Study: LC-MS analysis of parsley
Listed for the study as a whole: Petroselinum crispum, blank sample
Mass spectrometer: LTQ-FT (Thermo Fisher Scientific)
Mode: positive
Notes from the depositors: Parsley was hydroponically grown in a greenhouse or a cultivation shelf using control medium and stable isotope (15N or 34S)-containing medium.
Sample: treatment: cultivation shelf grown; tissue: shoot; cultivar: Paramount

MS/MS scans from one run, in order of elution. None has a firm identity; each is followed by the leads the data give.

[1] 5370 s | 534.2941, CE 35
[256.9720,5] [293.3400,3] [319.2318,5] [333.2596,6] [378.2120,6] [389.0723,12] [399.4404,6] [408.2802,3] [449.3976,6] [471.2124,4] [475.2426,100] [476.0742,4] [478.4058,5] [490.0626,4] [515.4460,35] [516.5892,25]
Best ion formula, uncertain: C24H50KNO7P+. Another ion of the same compound would help confirm this.

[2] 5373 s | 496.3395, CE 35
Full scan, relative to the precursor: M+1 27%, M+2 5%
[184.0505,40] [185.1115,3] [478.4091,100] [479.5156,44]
Best ion formula, uncertain: C24H51NO7P+. This scan alone may not settle the call. Some main peaks are unassigned, so the spectrum may be mixed.

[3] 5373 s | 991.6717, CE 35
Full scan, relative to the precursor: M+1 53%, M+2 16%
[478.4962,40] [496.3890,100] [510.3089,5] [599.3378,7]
Tentatively the lipid LPC 16:0 (C24H50NO7P, [2M+H]+). Another ion of the same compound would help confirm this.
Fragment ions: 478.4962 C32H64NO+

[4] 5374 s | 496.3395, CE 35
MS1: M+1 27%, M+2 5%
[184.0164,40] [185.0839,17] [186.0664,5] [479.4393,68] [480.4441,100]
Best ion formula, uncertain: C24H51NO7P+. Some main peaks are unassigned, so the spectrum may be mixed.

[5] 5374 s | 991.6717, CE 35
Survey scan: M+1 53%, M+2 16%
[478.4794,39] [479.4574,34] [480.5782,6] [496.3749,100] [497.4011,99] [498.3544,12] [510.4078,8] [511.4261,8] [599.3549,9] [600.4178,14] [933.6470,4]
Tentatively the lipid LPC 16:0 (C24H50NO7P, [2M+H]+). Another ion of the same compound would help confirm this.
Fragment ions: 479.4574 C30H59N2O2+ | 496.3749 C25H55NO6P+ | 498.3544 C24H53NO7P+ | 599.3549 C28H56O11P+ | 600.4178 C29H64NO7P2+

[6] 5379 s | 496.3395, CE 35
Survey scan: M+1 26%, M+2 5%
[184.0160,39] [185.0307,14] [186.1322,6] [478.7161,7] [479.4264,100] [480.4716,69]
Best ion formula, uncertain: C24H51NO7P+. Some main peaks are unassigned, so the spectrum may be mixed.

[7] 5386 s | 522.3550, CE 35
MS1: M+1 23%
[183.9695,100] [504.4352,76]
Ion formula C26H53NO7P+; adduct and structure open. This scan alone may not settle the call. Some main peaks are unassigned, so the spectrum may be mixed.

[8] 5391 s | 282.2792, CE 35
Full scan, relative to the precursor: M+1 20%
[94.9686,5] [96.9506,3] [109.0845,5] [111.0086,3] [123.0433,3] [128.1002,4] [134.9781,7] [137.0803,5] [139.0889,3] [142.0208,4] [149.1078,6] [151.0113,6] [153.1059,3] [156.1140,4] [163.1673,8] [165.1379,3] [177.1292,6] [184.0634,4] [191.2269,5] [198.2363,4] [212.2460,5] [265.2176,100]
Best ion formula, uncertain: C18H36NO+. Some main peaks are unassigned, so the spectrum may be mixed.

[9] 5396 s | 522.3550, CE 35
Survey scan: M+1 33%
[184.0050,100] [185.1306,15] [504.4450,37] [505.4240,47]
Best ion formula, uncertain: C26H53NO7P+. This scan alone may not settle the call. Some main peaks are unassigned, so the spectrum may be mixed.

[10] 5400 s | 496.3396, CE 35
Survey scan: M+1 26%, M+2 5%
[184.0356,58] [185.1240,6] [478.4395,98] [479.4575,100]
Best ion formula, uncertain: C24H51NO7P+. This scan alone may not settle the call. Some main peaks are unassigned, so the spectrum may be mixed.

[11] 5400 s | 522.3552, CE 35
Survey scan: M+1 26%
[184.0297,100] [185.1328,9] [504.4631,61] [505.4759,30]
Best ion formula, uncertain: C26H53NO7P+. This scan alone may not settle the call.

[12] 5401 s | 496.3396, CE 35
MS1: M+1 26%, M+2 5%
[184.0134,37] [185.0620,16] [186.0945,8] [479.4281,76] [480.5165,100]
Best ion formula, uncertain: C24H51NO7P+. This scan alone may not settle the call. Some main peaks are unassigned, so the spectrum may be mixed.

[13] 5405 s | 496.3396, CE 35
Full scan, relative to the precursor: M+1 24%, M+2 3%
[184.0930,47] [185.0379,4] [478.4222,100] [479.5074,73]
Best ion formula, uncertain: C24H51NO7P+. This scan alone may not settle the call. Some main peaks are unassigned, so the spectrum may be mixed.

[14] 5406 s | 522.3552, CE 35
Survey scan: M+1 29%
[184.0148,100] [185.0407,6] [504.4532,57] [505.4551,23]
Best ion formula, uncertain: C26H53NO7P+. This scan alone may not settle the call.

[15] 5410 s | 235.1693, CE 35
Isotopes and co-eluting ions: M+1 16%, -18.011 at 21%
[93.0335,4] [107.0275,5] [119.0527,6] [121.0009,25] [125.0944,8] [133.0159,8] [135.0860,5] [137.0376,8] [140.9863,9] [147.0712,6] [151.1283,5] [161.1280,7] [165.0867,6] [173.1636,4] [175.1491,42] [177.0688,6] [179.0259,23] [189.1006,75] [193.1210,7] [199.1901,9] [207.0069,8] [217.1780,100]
Best ion formula, uncertain: C15H23O2+. Some main peaks are unassigned, so the spectrum may be mixed.

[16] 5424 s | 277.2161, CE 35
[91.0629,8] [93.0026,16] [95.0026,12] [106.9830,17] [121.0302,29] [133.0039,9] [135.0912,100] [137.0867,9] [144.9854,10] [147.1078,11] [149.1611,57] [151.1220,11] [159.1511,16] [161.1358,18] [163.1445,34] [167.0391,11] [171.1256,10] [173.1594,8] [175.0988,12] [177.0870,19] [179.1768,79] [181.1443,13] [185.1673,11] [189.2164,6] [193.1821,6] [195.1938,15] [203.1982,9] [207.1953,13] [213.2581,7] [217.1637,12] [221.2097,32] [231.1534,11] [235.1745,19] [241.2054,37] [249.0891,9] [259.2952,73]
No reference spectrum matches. Formula: undetermined.
